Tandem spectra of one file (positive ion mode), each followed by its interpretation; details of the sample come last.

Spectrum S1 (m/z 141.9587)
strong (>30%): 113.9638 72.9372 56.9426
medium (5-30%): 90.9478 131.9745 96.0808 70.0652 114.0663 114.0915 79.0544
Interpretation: Likely inorganic or metal-containing ion. It comes off at 0.4 min.

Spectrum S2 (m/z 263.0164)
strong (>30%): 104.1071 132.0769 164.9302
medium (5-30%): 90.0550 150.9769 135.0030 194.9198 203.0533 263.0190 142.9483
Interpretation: No confident match or formula. It comes off at 0.3 min.

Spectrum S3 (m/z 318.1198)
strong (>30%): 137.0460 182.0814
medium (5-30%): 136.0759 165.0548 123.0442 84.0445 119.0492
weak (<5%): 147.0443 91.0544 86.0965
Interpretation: Candidate ion formulas, none certain: C14H16N5O4+ 0.89. If right, neutral C14H15N5O4, [M+H]+. Assuming C14H16N5O4+: main product ions: 182.0814 C9H12NO3+, 165.0548 C9H9O3+, 137.0460 C5H5N4O+, 136.0759 C8H10NO+, 123.0442 C7H7O2+, 119.0492 C8H7O+, 84.0445 C4H6NO+. It comes off at 0.4 min.

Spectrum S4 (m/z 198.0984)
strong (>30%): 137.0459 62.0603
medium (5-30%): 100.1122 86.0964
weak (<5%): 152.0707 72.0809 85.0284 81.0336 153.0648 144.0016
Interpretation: Fragments with one fitting formula: 137.0459 C5H5N4O+, 62.0603 C2H8NO+. It comes off at 0.4 min.

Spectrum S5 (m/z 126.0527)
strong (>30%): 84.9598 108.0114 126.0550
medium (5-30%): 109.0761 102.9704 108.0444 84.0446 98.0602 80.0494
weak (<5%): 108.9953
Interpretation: Best ion formula, uncertain: C6H8NO2+. It comes off at 0.3 min.

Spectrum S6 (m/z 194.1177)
strong (>30%): 194.1176 [precursor] 135.0442 [C8H7O2+ loss of C3H9N] 170.9140 188.9248
medium (5-30%): 58.0655 [C3H8N+] 107.0493 [C7H7O+ loss of C4H9NO] 100.0216 158.0272 120.0809 [C8H10N+ loss of C3H6O2] 146.0270
Interpretation: Likely formula C11H15NO2 ([M+H]+, ion C11H16NO2+). It comes off at 0.6 min.

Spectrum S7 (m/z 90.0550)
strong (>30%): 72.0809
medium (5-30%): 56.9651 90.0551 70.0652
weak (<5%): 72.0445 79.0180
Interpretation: Ion formula C3H8NO2+; adduct and structure open. Possibly formed in the source. Much of the strong signal is not assigned to this ion. It comes off at 0.5 min.

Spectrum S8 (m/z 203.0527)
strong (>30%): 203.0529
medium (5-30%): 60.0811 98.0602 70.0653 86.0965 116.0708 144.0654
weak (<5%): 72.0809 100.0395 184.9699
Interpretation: Fragments with one fitting formula: 100.0395 C4H6NO2+, 98.0602 C5H8NO+. It comes off at 0.4 min.

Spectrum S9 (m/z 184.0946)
strong (>30%): 86.0965 [C5H12N+ loss of C2H3NaO3] 125.0000 125.0208 [C4H6NaO3+ loss of C3H9N]
medium (5-30%): 60.0811 [C3H10N+] 166.0476 98.9842 184.0940 [precursor] 71.0730 70.0653 [C4H8N+]
weak (<5%): 104.1070 [C5H14NO+ loss of C2HNaO2]
Interpretation: Likely formula C7H15NO3 ([M+Na]+, ion C7H15NNaO3+). Likely class: Organonitrogen compounds. This ion alone may not settle the call. It comes off at 0.3 min.

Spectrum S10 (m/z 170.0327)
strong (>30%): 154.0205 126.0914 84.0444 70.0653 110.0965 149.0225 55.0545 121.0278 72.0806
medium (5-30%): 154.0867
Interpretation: Best ion formula, uncertain: C4H9KN3O2+. This ion alone may not settle the call. Much of the strong signal is not assigned to this ion. It comes off at 0.3 min.

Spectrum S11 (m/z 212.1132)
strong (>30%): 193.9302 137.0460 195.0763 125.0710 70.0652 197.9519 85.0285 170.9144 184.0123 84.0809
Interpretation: Fragments with one fitting formula: 137.0460 C5H5N4O+, 125.0710 C6H9N2O+. It comes off at 0.4 min.

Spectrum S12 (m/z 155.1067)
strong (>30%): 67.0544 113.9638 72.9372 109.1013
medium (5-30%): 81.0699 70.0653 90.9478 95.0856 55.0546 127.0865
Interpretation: Neutral losses: CH2O2 to 109.1013, C2H4O2 to 95.0856. Fragments with one fitting formula: 127.0865 C6H11N2O+, 109.1013 C8H13+, 95.0856 C7H11+, 81.0699 C6H9+, 67.0544 C5H7+, 55.0546 C4H7+. It comes off at 0.5 min.

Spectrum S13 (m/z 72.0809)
strong (>30%): 72.0809 [precursor] 55.0546 [C4H7+ loss of NH3]
medium (5-30%): 57.0577
weak (<5%): 56.0498 [C3H6N+ loss of CH4] 53.0390 55.0182
Interpretation: Ion formula C4H10N+; adduct and structure open. It comes off at 0.5 min.

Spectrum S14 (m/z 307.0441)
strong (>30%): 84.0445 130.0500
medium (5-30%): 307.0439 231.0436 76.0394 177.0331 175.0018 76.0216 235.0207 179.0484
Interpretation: Neutral losses: C5H8O4 to 175.0018. Fragments with one fitting formula: 130.0500 C5H8NO3+, 84.0445 C4H6NO+, 76.0394 C2H6NO2+. Often a marker: 84.0445 (glutamate or glutamine fragment); isomers are possible. Candidate ion formulas, none certain: C8H12N4O7P+ 0.24. It comes off at 0.5 min.

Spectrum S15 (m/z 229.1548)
strong (>30%): 229.1549 [precursor]
medium (5-30%): 70.0653 [C4H8N+] 142.0864 [C7H12NO2+ loss of C4H9NO] 60.0811 [C3H10N+]
weak (<5%): 58.0655 [C3H8N+] 114.0551 [C5H8NO2+] 154.9417 124.0758 [C7H10NO+] 172.9523 136.9313
Interpretation: [M]+ of C11H21N2O3; best candidate, uncertain: Tmap, CC(C(=O)N1CCCC1C(=O)[O-])[N+](C)(C)C. Likely class: Carboxylic acids and derivatives. It comes off at 0.6 min.
Ranked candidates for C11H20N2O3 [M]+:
- Tmap, CC(C(=O)N1CCCC1C(=O)[O-])[N+](C)(C)C: 69%
- other: 31%

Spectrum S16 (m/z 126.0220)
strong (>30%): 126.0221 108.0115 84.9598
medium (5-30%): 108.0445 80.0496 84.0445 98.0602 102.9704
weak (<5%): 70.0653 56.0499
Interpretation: Likely Taurine, NCCS(=O)(=O)O (C2H7NO3S, [M+H]+). It comes off at 0.5 min.

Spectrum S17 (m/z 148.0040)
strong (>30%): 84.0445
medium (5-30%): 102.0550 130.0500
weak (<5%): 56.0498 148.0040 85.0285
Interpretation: Ion formula C2H7NNaO3S+; adduct and structure open. This ion alone may not settle the call. Much of the strong signal is not assigned to this ion. It comes off at 0.3 min.

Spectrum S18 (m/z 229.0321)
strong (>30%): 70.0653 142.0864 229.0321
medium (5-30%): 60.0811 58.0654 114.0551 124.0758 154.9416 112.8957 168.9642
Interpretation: Unassigned. It comes off at 0.3 min.

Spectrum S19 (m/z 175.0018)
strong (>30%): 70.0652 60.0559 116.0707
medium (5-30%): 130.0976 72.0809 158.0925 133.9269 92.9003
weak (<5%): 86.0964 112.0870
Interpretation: Unknown. It comes off at 0.5 min.

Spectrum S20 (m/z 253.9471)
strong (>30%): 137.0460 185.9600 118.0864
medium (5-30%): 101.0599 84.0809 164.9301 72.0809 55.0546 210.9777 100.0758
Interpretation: No confident match or formula. It comes off at 0.3 min.

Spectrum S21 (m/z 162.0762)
strong (>30%): 84.0444 [C4H6NO+ loss of C2H6O3] 103.0390 [C4H7O3+ loss of C2H5NO] 60.0811 [C3H10N+] 116.0707 [C5H10NO2+ loss of CH2O2] 85.0284 [C4H5O2+ loss of C2H7NO2] 102.0914
medium (5-30%): 130.0500 [C5H8NO3+ loss of CH4O] 56.0498 [C3H6N+] 145.0496 [C6H9O4+ loss of NH3] 162.0766 [precursor]
Interpretation: [M+H]+ of C6H11NO4; best candidate, uncertain: Glutamic acid gamma methyl ester, COC(=O)CCC(N)C(=O)O. Likely class: Carboxylic acids and derivatives. It comes off at 0.4 min.
Ranked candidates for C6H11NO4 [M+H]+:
- Glutamic acid gamma methyl ester, COC(=O)CCC(N)C(=O)O: 68%
- methyl glutamate, COC(=O)C(N)CCC(=O)O: 3%
- other: 29%

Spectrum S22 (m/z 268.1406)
strong (>30%): 137.0459 [C5H5N4O+]
medium (5-30%): 86.0965 [C5H12N+] 132.1021 [C6H14NO2+] 136.0620 [C5H6N5+]
weak (<5%): 132.0769 [C4H10N3O2+] 169.9861
Interpretation: Likely formula C11H17N5O3 ([M+H]+, ion C11H18N5O3+). Likely class: Carboxylic acids and derivatives. It comes off at 0.4 min.

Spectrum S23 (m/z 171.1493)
strong (>30%): 171.1493 [precursor] 72.0445 [C3H6NO+ loss of C6H13N] 89.0710 [C3H9N2O+ loss of C6H10] 55.0546 [C4H7+] 83.0855 [C6H11+ loss of C3H8N2O] 72.0809 [C4H10N+ loss of C5H9NO]
medium (5-30%): 69.0700 [C5H9+] 86.0965 [C5H12N+ loss of C4H7NO] 97.1013 [C7H13+ loss of C2H6N2O] 79.0544 [C6H7+ loss of C3H12N2O]
Interpretation: Likely formula C9H18N2O ([M+H]+, ion C9H19N2O+). It comes off at 0.5 min.
Ranked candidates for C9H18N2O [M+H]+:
- 3-Cyclohexyl-1,1-dimethylurea, CN(C)C(=O)NC1CCCCC1: 19%
- other: 81%

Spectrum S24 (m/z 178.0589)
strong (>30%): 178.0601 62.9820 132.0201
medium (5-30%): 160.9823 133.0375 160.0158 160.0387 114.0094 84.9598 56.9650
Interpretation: Best ion formula, uncertain: C6H9N3NaO2+. It comes off at 0.3 min.

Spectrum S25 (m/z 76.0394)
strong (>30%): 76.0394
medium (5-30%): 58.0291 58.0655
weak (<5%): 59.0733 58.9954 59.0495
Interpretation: Likely formula C2H5NO2 ([M+H]+, ion C2H6NO2+). It comes off at 0.5 min.

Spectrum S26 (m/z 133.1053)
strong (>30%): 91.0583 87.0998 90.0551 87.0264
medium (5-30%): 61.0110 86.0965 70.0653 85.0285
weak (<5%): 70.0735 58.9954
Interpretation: Ion formula C6H14NO2+; adduct and structure open. The selected precursor is its M+1 isotope peak. It comes off at 0.4 min.

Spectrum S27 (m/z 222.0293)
strong (>30%): 104.1071 [C5H14NO+ choline] 105.1104 222.0301 [precursor] 86.0965 [C5H12N+] 162.9559 [C2H5KO4P+ loss of C3H9N]
medium (5-30%): 71.0730 60.0811 [C3H10N+ protonated trimethylamine]
weak (<5%): 161.0298 164.0293 102.0914
Interpretation: Likely Phosphocholine, C[N+](C)(C)CCOP(=O)([O-])O (C5H14NO4P, [M+K]+). It comes off at 0.3 min.
Ranked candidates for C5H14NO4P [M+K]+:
- Phosphocholine, C[N+](C)(C)CCOP(=O)([O-])O: 81%
- other: 19%

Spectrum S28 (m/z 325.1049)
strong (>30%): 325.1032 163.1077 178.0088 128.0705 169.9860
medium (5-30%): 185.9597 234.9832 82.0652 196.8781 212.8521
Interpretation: Fragments with one fitting formula: 163.1077 C6H15N2O3+, 128.0705 C6H10NO2+, 82.0652 C5H8N+. It comes off at 0.3 min.

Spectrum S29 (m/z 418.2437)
strong (>30%): 86.0965 [C5H12N+] 132.1021 [C6H14NO2+]
medium (5-30%): 113.0598 [C6H9O2+]
weak (<5%): 84.0808 137.0460
Interpretation: Best ion formula, uncertain: C20H36NO8+. It comes off at 0.5 min.

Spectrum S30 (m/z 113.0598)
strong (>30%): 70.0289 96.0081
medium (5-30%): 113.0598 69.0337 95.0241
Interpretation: Likely formula C6H8O2 ([M+H]+, ion C6H9O2+). It comes off at 0.5 min.

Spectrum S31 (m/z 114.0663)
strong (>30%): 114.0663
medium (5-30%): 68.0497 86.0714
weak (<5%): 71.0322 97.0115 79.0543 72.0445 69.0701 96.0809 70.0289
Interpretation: Ion formula C4H8N3O+; adduct and structure open. It comes off at 0.4 min.

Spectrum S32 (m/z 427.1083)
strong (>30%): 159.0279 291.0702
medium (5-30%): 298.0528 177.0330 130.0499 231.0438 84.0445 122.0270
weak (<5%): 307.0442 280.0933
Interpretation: Fragments with one fitting formula: 130.0499 C5H8NO3+, 84.0445 C4H6NO+. It comes off at 0.5 min.

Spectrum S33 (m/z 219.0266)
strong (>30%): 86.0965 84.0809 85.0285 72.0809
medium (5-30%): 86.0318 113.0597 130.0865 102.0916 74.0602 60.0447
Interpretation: Fragments with one fitting formula: 85.0285 C4H5O2+, 74.0602 C3H8NO+, 60.0447 C2H6NO+. It comes off at 0.4 min.

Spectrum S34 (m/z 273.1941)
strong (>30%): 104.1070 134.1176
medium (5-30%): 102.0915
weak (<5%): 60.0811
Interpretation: Fragments with one fitting formula: 134.1176 C6H16NO2+, 104.1070 C5H14NO+, 102.0915 C5H12NO+. Often a marker: 104.1070 (choline); isomers are possible. It comes off at 0.3 min.

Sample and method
Species: Mus musculus
Acquired on: Q Exactive
Treatment: uninfected control
Setting: 2.5 cm from anus
Material: large intestine tissue
Method: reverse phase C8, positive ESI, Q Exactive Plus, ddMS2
Health: healthy
Time: 12 days post infection
Title: Mice GIMap Large-Intestine Positive
